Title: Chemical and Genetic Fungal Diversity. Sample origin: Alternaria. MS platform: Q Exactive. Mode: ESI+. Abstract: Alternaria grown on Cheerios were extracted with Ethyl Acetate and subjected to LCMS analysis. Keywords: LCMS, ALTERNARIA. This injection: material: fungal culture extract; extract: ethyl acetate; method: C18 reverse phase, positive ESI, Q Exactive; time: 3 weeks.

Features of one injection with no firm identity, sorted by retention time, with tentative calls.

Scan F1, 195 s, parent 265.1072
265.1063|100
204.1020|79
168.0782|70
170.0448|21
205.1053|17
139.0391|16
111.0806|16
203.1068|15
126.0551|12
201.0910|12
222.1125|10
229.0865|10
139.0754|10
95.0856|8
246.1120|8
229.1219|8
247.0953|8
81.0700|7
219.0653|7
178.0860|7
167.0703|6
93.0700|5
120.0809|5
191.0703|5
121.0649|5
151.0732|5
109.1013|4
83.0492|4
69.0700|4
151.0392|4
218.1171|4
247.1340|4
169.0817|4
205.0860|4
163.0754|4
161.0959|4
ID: Composition C14H17O5+; not identified further. This scan alone may not settle the call.

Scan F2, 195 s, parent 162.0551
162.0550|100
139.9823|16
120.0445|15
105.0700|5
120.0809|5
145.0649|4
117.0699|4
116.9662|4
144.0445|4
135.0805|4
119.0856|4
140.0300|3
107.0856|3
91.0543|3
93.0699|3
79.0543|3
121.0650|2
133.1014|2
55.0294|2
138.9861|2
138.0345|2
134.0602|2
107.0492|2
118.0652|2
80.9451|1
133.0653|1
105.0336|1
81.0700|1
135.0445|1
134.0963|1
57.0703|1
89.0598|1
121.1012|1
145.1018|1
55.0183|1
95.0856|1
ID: Best ion formula, uncertain: C9H8NO2+.

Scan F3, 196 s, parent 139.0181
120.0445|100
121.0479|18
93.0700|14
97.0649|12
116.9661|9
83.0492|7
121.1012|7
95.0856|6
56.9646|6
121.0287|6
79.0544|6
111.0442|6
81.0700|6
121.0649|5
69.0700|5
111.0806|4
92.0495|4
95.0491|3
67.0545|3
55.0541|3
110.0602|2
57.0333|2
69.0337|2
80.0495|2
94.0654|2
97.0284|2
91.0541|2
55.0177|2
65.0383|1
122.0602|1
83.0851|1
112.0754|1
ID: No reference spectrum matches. Formula: undetermined.

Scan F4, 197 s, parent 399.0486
399.0484|100 precursor
339.0274|39 C13H14Cl2N2NaO3+
340.0306|4
303.0290|2
299.1000|2 C14H16N2NaO4+
263.0580|1
116.1072|1
81.0700|1
57.0702|1
121.1015|1
130.0654|1
148.0757|1
ID: Likely formula C15H18Cl2N2O5 ([M+Na]+, ion C15H18Cl2N2NaO5+). Another ion of the same compound would help confirm this. (p = 0.72)

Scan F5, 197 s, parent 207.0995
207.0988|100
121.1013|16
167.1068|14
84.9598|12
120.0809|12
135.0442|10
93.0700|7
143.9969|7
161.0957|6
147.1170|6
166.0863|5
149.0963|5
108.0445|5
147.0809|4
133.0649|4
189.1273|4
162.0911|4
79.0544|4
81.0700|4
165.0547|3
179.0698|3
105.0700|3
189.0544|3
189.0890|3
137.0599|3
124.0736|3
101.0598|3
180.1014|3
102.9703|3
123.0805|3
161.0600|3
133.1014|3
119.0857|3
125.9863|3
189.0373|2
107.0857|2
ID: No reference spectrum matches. Formula: undetermined. Mass differences fit H2O to 189.0890. Low-mass fragments fit 167.1068 C10H15O2+, 162.0911 C10H12NO+, 161.0957 C11H13O+, 137.0599 C8H9O2+, 123.0805 C8H11O+, 107.0857 C8H11+, 101.0598 C5H9O2+, 93.0700 C7H9+, 81.0700 C6H9+, 79.0544 C6H7+.

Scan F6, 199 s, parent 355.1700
293.1335|100 C10H18N6NaO3+
355.1702|23 precursor
325.1595|12 C11H22N6NaO4+
207.1133|10
217.0811|9
249.1072|6 C8H14N6NaO2+
294.1363|6
263.1230|5 C9H16N6NaO2+
261.1073|4
111.0555|3
179.1184|3
185.0547|2
208.1164|2
69.0701|2
165.0887|2
195.0989|1
188.0546|1
120.0809|1
81.0700|1
121.0845|1
196.0667|1
123.1170|1
ID: Best ion formula, uncertain: C12H24N6NaO5+. (p = 0.67).
Structure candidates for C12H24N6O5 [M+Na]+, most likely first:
COCN(COC)c1nc(NCO)nc(N(COC)COC)n1, p=0.20
COCNc1nc(N(CO)COC)nc(N(COC)COC)n1, p=0.15
not listed, p=0.65

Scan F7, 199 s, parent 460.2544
102.0914|100 C5H12NO+
460.2542|33 precursor
123.1169|16 C9H15+
420.1693|9
272.0808|6
81.0700|6 C6H9+
62.0603|5 C2H8NO+
128.1071|5 C7H14NO+
84.0808|4
159.0653|4
438.1801|4
184.1697|3
145.0496|3
103.0947|3
290.0909|1
89.0597|1
58.0654|1
ID: Likely formula C22H37NO9 ([M+H]+, ion C22H38NO9+). This scan alone may not settle the call. (p = 0.74).
Structure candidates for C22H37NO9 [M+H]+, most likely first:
COC(=O)CCC(=O)OCCOC(=O)CCC(=O)OCCN1C(C)(C)CC(O)CC1(C)C (in silico), p=0.13
not listed, p=0.87

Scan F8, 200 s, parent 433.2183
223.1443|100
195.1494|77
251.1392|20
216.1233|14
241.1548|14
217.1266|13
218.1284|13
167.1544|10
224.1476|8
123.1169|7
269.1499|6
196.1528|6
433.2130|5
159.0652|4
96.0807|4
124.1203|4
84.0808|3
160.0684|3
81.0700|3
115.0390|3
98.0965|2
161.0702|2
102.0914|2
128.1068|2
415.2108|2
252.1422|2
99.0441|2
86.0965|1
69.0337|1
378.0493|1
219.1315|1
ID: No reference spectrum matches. Formula: undetermined. Low-mass fragments fit 167.1544 C10H19N2+, 123.1169 C9H15+.

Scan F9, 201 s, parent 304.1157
304.1155|100 precursor
113.0598|68 C6H9O2+
260.0895|36 C12H15NNaO4+
287.0555|8
219.0653|5 C12H11O4+
243.0651|4
258.0644|4
210.0375|4 C7H9NNaO5+
261.0715|4
123.1170|4 C9H15+
81.0700|3 C6H9+
232.0943|3 C11H15NNaO3+
276.1205|3
257.0999|3
245.0447|3
229.0484|2
202.1076|2
286.1066|2
69.0336|2
135.0783|2
114.0631|2
259.0596|2
120.0809|2
163.0732|2
164.0701|2
102.0914|2
143.0945|2
274.9985|2
217.0504|2
247.0585|2
185.1177|1
130.0655|1
215.0712|1
165.0888|1
151.0732|1
231.0658|1
ID: Likely formula C14H19NO5 ([M+Na]+, ion C14H19NNaO5+). (p = 0.87)

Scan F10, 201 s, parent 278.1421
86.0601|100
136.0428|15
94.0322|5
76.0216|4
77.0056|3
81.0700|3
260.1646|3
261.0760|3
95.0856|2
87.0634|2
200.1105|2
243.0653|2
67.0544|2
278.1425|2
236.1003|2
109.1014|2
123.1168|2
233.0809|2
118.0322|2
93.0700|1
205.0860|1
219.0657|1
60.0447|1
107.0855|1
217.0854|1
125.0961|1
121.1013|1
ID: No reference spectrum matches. Tentative formulas, best first: C12H24NO4S+ (score 0.66, explains 76%). The first would be C12H23NO4S as [M+H]+. Under C12H24NO4S+: peaks explained: 136.0428 C4H10NO2S+, 94.0322 C2H8NOS+, 86.0601 C4H8NO+, 76.0216 C2H6NS+.

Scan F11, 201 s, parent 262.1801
262.1803|100 precursor
113.0598|10 C6H9O2+
124.0394|9 C6H6NO2+
125.0836|8
216.0181|7
217.0855|5
123.1169|5 C9H15+
120.0576|5 C8H8O+•
81.0699|5 C6H9+
138.0551|4 C7H8NO2+
95.0855|4 C7H11+
166.0863|3 C9H12NO2+
219.0655|3
202.0863|3
192.1023|3 C11H14NO2+
217.0510|3
245.0787|3
109.1013|3 C8H13+
245.2263|3
206.0898|3
120.0809|2 C8H10N+
124.0759|2 C7H10NO+
147.1170|2 C11H15+
218.0902|2
133.1013|2 C10H13+
198.0075|2
245.0456|2
161.1326|2 C12H17+
97.1012|2 C7H13+
86.0965|2 C5H12N+
105.0700|2 C8H9+
67.0544|2 C5H7+
107.0857|2 C8H11+
177.0909|2 C11H13O2+
216.1009|2
205.0861|2
ID: Best ion formula, uncertain: C16H24NO2+. This scan alone may not settle the call. (p = 0.79)

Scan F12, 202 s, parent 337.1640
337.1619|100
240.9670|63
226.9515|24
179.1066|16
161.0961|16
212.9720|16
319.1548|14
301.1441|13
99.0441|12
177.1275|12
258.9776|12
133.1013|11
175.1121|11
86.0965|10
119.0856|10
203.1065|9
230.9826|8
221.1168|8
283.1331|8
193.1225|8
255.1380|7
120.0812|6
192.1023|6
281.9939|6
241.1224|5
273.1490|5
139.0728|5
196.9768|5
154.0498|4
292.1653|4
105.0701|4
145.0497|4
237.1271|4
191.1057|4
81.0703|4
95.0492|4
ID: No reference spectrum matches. Formula: undetermined. Mass differences fit 2 H2O to 301.1441, 3 H2O to 283.1331, C6H10O5 to 175.1121. Low-mass fragments fit 145.0497 C6H9O4+, 133.1013 C10H13+, 120.0812 C8H10N+, 119.0856 C9H11+, 105.0701 C8H9+, 99.0441 C5H7O2+, 95.0492 C6H7O+, 86.0965 C5H12N+, 81.0703 C6H9+. Commonly read as 86.0965 (leucine or isoleucine immonium), though other structures fit.

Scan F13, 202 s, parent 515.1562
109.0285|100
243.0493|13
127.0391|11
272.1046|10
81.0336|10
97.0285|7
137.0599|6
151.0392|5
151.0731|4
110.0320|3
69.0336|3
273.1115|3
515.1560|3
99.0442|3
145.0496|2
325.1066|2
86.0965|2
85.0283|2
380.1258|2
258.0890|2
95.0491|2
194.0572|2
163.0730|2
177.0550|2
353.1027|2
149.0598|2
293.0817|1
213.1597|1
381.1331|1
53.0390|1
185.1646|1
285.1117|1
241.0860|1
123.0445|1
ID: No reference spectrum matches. Tentative formulas, best first: C27H23N4O7+ (score 0.14, explains 96%). Low-mass fragments fit 137.0599 C8H9O2+, 127.0391 C6H7O3+, 109.0285 C6H5O2+, 97.0285 C5H5O2+, 81.0336 C5H5O+.

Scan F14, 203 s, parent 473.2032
427.1976|100 C22H27N4O5+
120.0809|50 C8H10N+
299.1391|47 C17H19N2O3+
231.1130|45 C13H15N2O2+
428.2016|21
215.1029|20 C9H15N2O4+
84.0445|20 C4H6NO+
455.1919|19 C23H27N4O6+
151.0729|16
197.0924|13 C9H13N2O3+
70.0289|12 C3H4NO+
172.0756|10 C11H10NO+
180.0654|9 C9H10NO3+
273.0754|9 C15H13O5+
186.0913|8 C12H12NO+
100.0757|8 C5H10NO+
263.1024|7 C13H15N2O4+
155.0813|7 C7H11N2O2+
136.0759|7 C8H10NO+
152.0704|6 C8H10NO2+
300.1428|6
280.1278|5
390.1775|5
144.0808|5 C10H10N+
308.1255|5
299.0530|5
372.1546|4 C19H22N3O5+
316.1648|4 C17H22N3O3+
281.1287|4
291.0859|4
411.1050|4
272.0671|4
255.0638|3
259.1072|3
169.0973|3
456.1912|3
ID: Likely formula C23H28N4O7 ([M+H]+, ion C23H29N4O7+). (p = 0.75)

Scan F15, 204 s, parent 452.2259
298.2013|100 C16H28NO4+
84.0808|55 C5H10N+
452.2263|34 precursor
166.1591|31 C11H20N+
123.1169|19 C9H15+
299.2044|13
163.0728|5 C8H12NaO2+
239.1251|5 C11H20NaO4+
110.0965|4 C7H12N+
97.0285|3
115.0390|2
62.0604|2
167.1629|2
195.0991|2
81.0700|2
85.0841|2
151.0729|2
320.1828|2
242.1388|2
133.0496|2
165.0889|2
255.1594|1
ID: Tentatively COC(=O)CCC(=O)OCCN1C(C)(C)CC(OC(=O)CCC(=O)OC)CC1(C)C (C21H35NO8, [M+Na]+). (p = 0.52).
Structure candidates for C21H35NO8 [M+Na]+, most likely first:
COC(=O)CCC(=O)OCCN1C(C)(C)CC(OC(=O)CCC(=O)OC)CC1(C)C, p=0.52
not listed, p=0.48

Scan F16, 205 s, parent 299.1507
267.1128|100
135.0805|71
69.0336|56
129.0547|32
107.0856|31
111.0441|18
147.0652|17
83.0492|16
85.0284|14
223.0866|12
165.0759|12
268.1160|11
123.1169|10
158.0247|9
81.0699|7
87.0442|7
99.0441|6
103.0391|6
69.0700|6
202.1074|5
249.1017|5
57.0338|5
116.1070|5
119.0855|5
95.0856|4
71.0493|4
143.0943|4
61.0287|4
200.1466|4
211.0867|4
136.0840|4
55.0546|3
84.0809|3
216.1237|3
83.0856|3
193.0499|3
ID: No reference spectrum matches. Tentative formulas, best first: C16H19N4O2+ (score 0.12, explains 71%). Low-mass fragments fit 165.0759 C6H13O5+, 147.0652 C6H11O4+, 135.0805 C9H11O+, 129.0547 C6H9O3+, 123.1169 C9H15+, 111.0441 C6H7O2+, 107.0856 C8H11+, 103.0391 C4H7O3+, 99.0441 C5H7O2+, 87.0442 C4H7O2+, 85.0284 C4H5O2+, 83.0492 C5H7O+, 81.0699 C6H9+, 69.0700 C5H9+, 69.0336 C4H5O+.
